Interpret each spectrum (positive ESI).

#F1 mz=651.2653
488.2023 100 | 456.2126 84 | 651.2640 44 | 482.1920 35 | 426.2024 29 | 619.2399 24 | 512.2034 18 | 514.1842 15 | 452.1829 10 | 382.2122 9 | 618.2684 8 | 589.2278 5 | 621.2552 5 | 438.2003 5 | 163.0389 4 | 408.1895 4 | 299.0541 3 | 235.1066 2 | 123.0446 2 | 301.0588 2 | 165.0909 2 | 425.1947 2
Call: The ion is C32H43O14+. A better scan would help confirm this. Estimated probability 0.93. Retention time: 5.1 min.
Peaks:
651.2640 C32H43O14+ precursor
621.2552 C31H41O13+ loss of CH2O
619.2399 C31H39O13+ loss of CH4O
589.2278 C30H37O12+ loss of C2H6O2
514.1842 C27H30O10+•
512.2034 C28H32O9+•
488.2023 C26H32O9+•
482.1920 C27H30O8+•
456.2126 C26H32O7+•
452.1829 C26H28O7+•
426.2024 C25H30O6+•
163.0389 C9H7O3+

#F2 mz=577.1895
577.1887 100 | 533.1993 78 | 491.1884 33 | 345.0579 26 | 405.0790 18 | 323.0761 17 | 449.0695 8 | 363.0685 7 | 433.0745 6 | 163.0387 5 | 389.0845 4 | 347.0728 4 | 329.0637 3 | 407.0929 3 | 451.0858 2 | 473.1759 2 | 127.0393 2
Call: Ion C26H34NaO13+, likely [M+Na]+ of C26H34O13; structure open. Estimated probability 0.86. Retention time: 5.2 min.
Peaks:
577.1887 C26H34NaO13+ precursor
533.1993 C25H34NaO11+ loss of CO2
491.1884 C23H32NaO10+ loss of C3H2O3
449.0695 C18H18NaO12+
433.0745 C18H18NaO11+
405.0790 C17H18NaO10+
389.0845 C17H18NaO9+
363.0685 C15H16NaO9+
347.0728 C15H16NaO8+
345.0579 C15H14NaO8+
323.0761 C15H15O8+
163.0387 C9H7O3+

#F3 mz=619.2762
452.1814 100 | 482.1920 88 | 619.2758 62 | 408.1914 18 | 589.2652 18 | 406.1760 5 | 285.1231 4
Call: Ion C33H39N4O8+, likely [M+H]+ of C33H38N4O8; structure open. Estimated probability 0.75. Retention time: 5.2 min.
Peaks:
619.2758 C33H39N4O8+ precursor
589.2652 C32H37N4O7+ loss of CH2O
482.1920 C25H28N3O7+
452.1814 C24H26N3O6+
408.1914 C23H26N3O4+
406.1760 C23H24N3O4+
285.1231 C16H17N2O3+

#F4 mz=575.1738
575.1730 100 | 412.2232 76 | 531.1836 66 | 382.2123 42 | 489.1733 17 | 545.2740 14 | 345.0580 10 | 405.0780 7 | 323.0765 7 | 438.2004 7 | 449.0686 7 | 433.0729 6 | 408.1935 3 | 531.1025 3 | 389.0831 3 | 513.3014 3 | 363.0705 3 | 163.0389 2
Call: Ion formula probably C26H32NaO13+. Estimated probability 0.79. Retention time: 5.3 min.
Peaks:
575.1730 C26H32NaO13+ precursor
531.1836 C25H32NaO11+ loss of CO2
489.1733 C23H30NaO10+ loss of C3H2O3
449.0686 C18H18NaO12+
433.0729 C18H18NaO11+
405.0780 C17H18NaO10+
345.0580 C15H14NaO8+
323.0765 C15H15O8+

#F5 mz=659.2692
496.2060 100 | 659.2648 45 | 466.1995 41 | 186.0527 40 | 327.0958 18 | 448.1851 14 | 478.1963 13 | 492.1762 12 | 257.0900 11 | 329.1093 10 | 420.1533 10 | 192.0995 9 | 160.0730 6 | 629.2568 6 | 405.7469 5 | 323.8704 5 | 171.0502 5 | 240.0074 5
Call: Ion formula probably C35H39N4O9+. A better scan would help confirm this. Estimated probability 0.72. Retention time: 5.4 min.
Peaks:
659.2648 C35H39N4O9+ precursor
496.2060 C26H30N3O7+
492.1762 C26H26N3O7+
478.1963 C26H28N3O6+
448.1851 C25H26N3O5+
329.1093 C12H17N4O7+
327.0958 C17H15N2O5+
257.0900 C11H15NO6+•
171.0502 C4H11O7+

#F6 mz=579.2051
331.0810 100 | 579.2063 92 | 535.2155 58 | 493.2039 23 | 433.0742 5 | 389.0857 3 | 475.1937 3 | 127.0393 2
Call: Ion C26H36NaO13+, likely [M+Na]+ of C26H36O13; structure open. Estimated probability 0.78. Retention time: 5.5 min.
Peaks:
579.2063 C26H36NaO13+ precursor
535.2155 C25H36NaO11+ loss of CO2
493.2039 C23H34NaO10+ loss of C3H2O3
433.0742 C18H18NaO11+
331.0810 C17H15O7+

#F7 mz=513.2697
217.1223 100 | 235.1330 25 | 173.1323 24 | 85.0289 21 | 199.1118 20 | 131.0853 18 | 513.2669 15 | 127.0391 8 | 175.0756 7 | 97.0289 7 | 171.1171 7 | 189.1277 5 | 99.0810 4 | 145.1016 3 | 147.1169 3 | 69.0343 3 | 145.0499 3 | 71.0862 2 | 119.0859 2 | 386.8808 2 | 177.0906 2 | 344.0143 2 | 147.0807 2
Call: Ion formula probably C26H41O10+. Estimated probability 0.57. Retention time: 5.5 min.
Peaks:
513.2669 C26H41O10+ precursor
235.1330 C14H19O3+
217.1223 C14H17O2+
199.1118 C14H15O+
189.1277 C13H17O+
175.0756 C11H11O2+
173.1323 C13H17+
171.1171 C13H15+
131.0853 C10H11+
127.0391 C6H7O3+
97.0289 C5H5O2+
85.0289 C4H5O2+

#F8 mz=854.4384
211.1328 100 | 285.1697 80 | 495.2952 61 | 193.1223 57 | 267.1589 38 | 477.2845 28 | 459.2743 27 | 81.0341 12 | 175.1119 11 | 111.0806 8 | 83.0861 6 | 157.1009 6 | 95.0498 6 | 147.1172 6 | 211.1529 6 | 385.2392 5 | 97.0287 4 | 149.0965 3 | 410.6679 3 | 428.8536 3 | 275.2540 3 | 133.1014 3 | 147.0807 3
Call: Ion formula probably C39H68NO19+. Estimated probability 0.68. Retention time: 5.5 min.
Peaks:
495.2952 C27H43O8+
477.2845 C27H41O7+
459.2743 C27H39O6+
285.1697 C15H25O5+
267.1589 C15H23O4+
211.1328 C12H19O3+
193.1223 C12H17O2+
175.1119 C12H15O+
157.1009 C12H13+
147.1172 C11H15+
111.0806 C7H11O+
97.0287 C5H5O2+
95.0498 C6H7O+
83.0861 C6H11+
81.0341 C5H5O+

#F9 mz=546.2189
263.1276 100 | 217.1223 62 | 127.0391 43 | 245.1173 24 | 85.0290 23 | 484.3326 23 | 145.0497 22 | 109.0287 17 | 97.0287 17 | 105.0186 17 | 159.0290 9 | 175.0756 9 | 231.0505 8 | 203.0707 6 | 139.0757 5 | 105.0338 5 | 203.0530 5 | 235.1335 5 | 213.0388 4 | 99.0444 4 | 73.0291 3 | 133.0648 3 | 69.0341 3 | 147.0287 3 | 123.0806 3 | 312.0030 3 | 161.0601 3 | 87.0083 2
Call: Ion C24H36NO13+, likely [M+NH4]+ of C24H32O13; structure open. Estimated probability 0.82. Retention time: 5.6 min.
Peaks:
263.1276 C15H19O4+
245.1173 C15H17O3+
235.1335 C14H19O3+
231.0505 C9H11O7+
217.1223 C14H17O2+
213.0388 C9H9O6+
203.0707 C12H11O3+
175.0756 C11H11O2+
159.0290 C6H7O5+
145.0497 C6H9O4+
139.0757 C8H11O2+
127.0391 C6H7O3+
109.0287 C6H5O2+
105.0338 C7H5O+
105.0186 C3H5O4+
99.0444 C5H7O2+
97.0287 C5H5O2+
85.0290 C4H5O2+

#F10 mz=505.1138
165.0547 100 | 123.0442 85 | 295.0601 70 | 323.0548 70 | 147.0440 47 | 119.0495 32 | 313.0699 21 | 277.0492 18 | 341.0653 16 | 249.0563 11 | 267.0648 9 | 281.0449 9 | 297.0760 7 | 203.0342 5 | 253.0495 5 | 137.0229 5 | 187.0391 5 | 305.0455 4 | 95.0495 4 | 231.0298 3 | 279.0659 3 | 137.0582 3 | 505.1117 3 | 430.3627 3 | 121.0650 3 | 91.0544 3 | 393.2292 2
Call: Ion C27H21O10+, likely [M+H]+ of C27H20O10; structure open. Estimated probability 0.71. Retention time: 5.8 min.
Peaks:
505.1117 C27H21O10+ precursor
341.0653 C18H13O7+
323.0548 C18H11O6+
313.0699 C17H13O6+
297.0760 C17H13O5+
295.0601 C17H11O5+
281.0449 C16H9O5+
277.0492 C17H9O4+
267.0648 C16H11O4+
253.0495 C15H9O4+
203.0342 C11H7O4+
187.0391 C11H7O3+
165.0547 C9H9O3+
147.0440 C9H7O2+
137.0229 C7H5O3+
123.0442 C7H7O2+
119.0495 C8H7O+

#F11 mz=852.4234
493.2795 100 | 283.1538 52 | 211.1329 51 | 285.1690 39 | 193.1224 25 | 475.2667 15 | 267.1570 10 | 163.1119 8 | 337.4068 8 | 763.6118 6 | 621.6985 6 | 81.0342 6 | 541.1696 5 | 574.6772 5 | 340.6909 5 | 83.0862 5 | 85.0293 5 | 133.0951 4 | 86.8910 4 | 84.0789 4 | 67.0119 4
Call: Ion formula probably C39H66NO19+. Estimated probability 0.74. Retention time: 5.9 min.
Peaks:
493.2795 C27H41O8+
475.2667 C27H39O7+
285.1690 C15H25O5+
283.1538 C15H23O5+
211.1329 C12H19O3+
193.1224 C12H17O2+
163.1119 C11H15O+
85.0293 C4H5O2+
83.0862 C6H11+
81.0342 C5H5O+

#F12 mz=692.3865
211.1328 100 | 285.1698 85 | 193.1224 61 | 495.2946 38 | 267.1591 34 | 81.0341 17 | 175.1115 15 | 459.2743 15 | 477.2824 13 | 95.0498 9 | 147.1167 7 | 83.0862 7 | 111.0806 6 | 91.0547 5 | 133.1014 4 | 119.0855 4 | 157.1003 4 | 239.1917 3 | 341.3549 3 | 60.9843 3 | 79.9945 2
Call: Likely the lipid MGDG 24:4;O4 (C33H54O14, [M+NH4]+). Estimated probability 0.80. Retention time: 5.9 min.
Peaks:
495.2946 C27H43O8+
285.1698 C15H25O5+
267.1591 C15H23O4+
211.1328 C12H19O3+
193.1224 C12H17O2+
175.1115 C12H15O+
147.1167 C11H15+
133.1014 C10H13+
111.0806 C7H11O+
95.0498 C6H7O+
91.0547 C7H7+
83.0862 C6H11+
81.0341 C5H5O+

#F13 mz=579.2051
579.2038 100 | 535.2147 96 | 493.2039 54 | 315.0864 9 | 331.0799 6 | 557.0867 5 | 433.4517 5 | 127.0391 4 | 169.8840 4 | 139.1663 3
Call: Ion C26H36NaO13+, likely [M+Na]+ of C26H36O13; structure open. Estimated probability 0.78. Retention time: 5.9 min.
Peaks:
579.2038 C26H36NaO13+ precursor
535.2147 C25H36NaO11+ loss of CO2
493.2039 C23H34NaO10+ loss of C3H2O3
315.0864 C17H15O6+
127.0391 C6H7O3+

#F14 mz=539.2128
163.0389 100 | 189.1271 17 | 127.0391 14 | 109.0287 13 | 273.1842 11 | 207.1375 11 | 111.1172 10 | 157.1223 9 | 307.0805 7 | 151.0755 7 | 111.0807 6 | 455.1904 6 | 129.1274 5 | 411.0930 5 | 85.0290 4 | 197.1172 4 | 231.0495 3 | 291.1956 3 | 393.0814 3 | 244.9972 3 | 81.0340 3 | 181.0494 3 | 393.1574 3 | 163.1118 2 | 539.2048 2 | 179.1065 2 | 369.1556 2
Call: Ion formula probably C26H35O12+. Estimated probability 0.83. Retention time: 5.9 min.
Peaks:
455.1904 C22H31O10+ loss of C4H4O2
411.0930 C18H19O11+
307.0805 C15H15O7+
273.1842 C18H25O2+
207.1375 C13H19O2+
189.1271 C13H17O+
163.0389 C9H7O3+
157.1223 C9H17O2+
151.0755 C9H11O2+
129.1274 C8H17O+
127.0391 C6H7O3+
111.1172 C8H15+
111.0807 C7H11O+
109.0287 C6H5O2+
85.0290 C4H5O2+

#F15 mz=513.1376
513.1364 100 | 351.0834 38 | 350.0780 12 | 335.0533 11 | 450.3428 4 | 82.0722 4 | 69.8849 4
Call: Ion formula probably C24H26NaO11+. Estimated probability 0.85. Retention time: 6.0 min.
Peaks:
513.1364 C24H26NaO11+ precursor
351.0834 C18H16NaO6+
335.0533 C17H12NaO6+
Candidates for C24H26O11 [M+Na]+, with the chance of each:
15% COc1cc2oc(-c3ccc(C)cc3)c(OC3OC(CO)C(O)C(O)C3O)c(=O)c2c(O)c1OC
85% other

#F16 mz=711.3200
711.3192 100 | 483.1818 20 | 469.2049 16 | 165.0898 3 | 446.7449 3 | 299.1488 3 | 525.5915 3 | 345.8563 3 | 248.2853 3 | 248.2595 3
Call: A weak lead: MGDG 24:5;O5, C33H52O15, [M+Na]+. Another ion of the same compound would help confirm this. Estimated probability 0.60. Retention time: 6.0 min.
Peaks:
711.3192 C33H52NaO15+ precursor
483.1818 C21H32NaO11+
299.1488 C15H23O6+

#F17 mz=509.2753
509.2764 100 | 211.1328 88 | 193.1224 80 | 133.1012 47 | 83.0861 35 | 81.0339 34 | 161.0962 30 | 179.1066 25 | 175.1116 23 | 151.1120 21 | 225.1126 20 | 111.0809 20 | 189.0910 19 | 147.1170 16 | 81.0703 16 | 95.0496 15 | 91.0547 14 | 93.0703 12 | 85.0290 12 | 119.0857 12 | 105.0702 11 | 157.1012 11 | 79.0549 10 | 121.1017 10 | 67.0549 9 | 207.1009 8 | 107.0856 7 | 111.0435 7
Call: Ion formula probably C27H41O9+. Estimated probability 0.79. Retention time: 6.0 min.
Peaks:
509.2764 C27H41O9+ precursor
225.1126 C12H17O4+
211.1328 C12H19O3+
207.1009 C12H15O3+
193.1224 C12H17O2+
189.0910 C12H13O2+
179.1066 C11H15O2+
175.1116 C12H15O+
161.0962 C11H13O+
157.1012 C12H13+
151.1120 C10H15O+
147.1170 C11H15+
133.1012 C10H13+
121.1017 C9H13+
119.0857 C9H11+
111.0809 C7H11O+
111.0435 C6H7O2+
107.0856 C8H11+
105.0702 C8H9+
95.0496 C6H7O+
93.0703 C7H9+
91.0547 C7H7+
85.0290 C4H5O2+
83.0861 C6H11+
81.0703 C6H9+
81.0339 C5H5O+
79.0549 C6H7+
67.0549 C5H7+

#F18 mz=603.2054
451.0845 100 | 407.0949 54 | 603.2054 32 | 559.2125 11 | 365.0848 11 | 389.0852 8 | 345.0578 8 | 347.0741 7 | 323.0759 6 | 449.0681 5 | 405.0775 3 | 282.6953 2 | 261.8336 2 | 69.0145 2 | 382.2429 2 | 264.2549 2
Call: Ion C28H36NaO13+, likely [M+Na]+ of C28H36O13; structure open. Estimated probability 0.86. Retention time: 6.0 min.
Peaks:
603.2054 C28H36NaO13+ precursor
559.2125 C27H36NaO11+ loss of CO2
451.0845 C18H20NaO12+
449.0681 C18H18NaO12+
407.0949 C17H20NaO10+
347.0741 C15H16NaO8+
345.0578 C15H14NaO8+
323.0759 C15H15O8+

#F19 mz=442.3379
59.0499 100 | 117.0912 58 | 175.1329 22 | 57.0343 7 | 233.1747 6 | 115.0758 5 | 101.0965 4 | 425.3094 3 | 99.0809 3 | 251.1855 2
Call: [M+NH4]+ of C21H44O8, probably PPG (7), CC(O)COC(C)COC(C)COC(C)COC(C)COC(C)COC(C)CO. Class: Organooxygen compounds. Estimated probability 0.86. Retention time: 6.2 min.
Peaks:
233.1747 C12H25O4+
175.1329 C9H19O3+
117.0912 C6H13O2+
115.0758 C6H11O2+
59.0499 C3H7O+
57.0343 C3H5O+
Candidates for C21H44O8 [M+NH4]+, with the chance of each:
86% PPG (7), CC(O)COC(C)COC(C)COC(C)COC(C)COC(C)COC(C)CO
3% CC(O)COCC(C)OCC(C)OCC(C)OCC(C)OCC(C)OCC(C)O
11% other

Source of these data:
Organism: Neoblechnum brasiliense
Acquired on: Orbitrap Fusion
Study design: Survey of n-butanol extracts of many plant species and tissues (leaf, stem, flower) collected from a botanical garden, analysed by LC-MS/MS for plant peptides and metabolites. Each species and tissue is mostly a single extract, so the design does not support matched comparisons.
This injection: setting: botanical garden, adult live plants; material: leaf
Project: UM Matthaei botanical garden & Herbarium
